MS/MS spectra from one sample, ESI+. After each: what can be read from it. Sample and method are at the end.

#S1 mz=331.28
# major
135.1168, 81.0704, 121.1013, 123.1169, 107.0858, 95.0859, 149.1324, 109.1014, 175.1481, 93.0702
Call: By mass alone: 109.1014 C8H13+, 107.0858 C8H11+, 95.0859 C7H11+, 93.0702 C7H9+, 81.0704 C6H9+. No formula scored well. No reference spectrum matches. It comes off at 7.5 min.

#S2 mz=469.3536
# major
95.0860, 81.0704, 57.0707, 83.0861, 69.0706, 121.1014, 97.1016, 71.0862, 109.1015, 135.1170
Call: By mass alone: 109.1015 C8H13+, 97.1016 C7H13+, 95.0860 C7H11+, 83.0861 C6H11+, 81.0704 C6H9+, 71.0862 C5H11+, 69.0706 C5H9+. No formula scored well. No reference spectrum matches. It comes off at 7.4 min.

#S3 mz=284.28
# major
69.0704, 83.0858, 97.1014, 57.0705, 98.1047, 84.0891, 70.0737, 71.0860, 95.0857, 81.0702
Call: By mass alone: 83.0858 C6H11+, 81.0702 C6H9+, 71.0860 C5H11+, 69.0704 C5H9+, 57.0705 C4H9+. No formula scored well. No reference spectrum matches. It comes off at 7.3 min.

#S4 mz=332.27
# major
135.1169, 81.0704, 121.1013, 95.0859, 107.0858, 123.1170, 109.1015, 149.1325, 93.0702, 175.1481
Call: By mass alone: 149.1325 C11H17+, 109.1015 C8H13+, 107.0858 C8H11+, 95.0859 C7H11+, 93.0702 C7H9+, 81.0704 C6H9+. No formula scored well. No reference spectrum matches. It comes off at 7.5 min.

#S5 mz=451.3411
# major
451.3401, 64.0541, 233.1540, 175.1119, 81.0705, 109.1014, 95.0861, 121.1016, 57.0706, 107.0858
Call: By mass alone: 109.1014 C8H13+, 107.0858 C8H11+, 95.0861 C7H11+, 81.0705 C6H9+. No formula scored well. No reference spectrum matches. It comes off at 7.3 min.

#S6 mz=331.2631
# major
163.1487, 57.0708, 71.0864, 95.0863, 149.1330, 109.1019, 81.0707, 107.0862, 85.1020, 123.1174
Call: By mass alone: 163.1487 C12H19+, 149.1330 C11H17+, 109.1019 C8H13+, 107.0862 C8H11+. No formula scored well. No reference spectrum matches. It comes off at 7.4 min.

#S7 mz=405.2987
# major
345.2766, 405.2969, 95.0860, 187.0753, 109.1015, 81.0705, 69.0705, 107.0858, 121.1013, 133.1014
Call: By mass alone: 109.1015 C8H13+, 107.0858 C8H11+, 95.0860 C7H11+, 81.0705 C6H9+, 69.0705 C5H9+. No formula scored well. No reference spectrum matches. It comes off at 7.4 min.

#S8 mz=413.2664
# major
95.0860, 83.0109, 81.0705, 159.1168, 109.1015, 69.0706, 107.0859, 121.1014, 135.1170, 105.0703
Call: By mass alone: 159.1168 C12H15+, 109.1015 C8H13+, 107.0859 C8H11+, 105.0703 C8H9+, 95.0860 C7H11+, 81.0705 C6H9+, 69.0706 C5H9+. No formula scored well. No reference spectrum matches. It comes off at 7.4 min.

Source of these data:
Species: Euphorbiaceae
Instrument: Q-Exactive Plus
Preparation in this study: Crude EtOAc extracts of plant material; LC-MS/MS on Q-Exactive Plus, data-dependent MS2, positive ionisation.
Run details: method: Q-Exactive Plus, ddMS2, positive mode; extract: ethyl acetate; material: plant crude extract; setting: New Caledonia
Data set: New Caledonian Euphorbiaceae part2
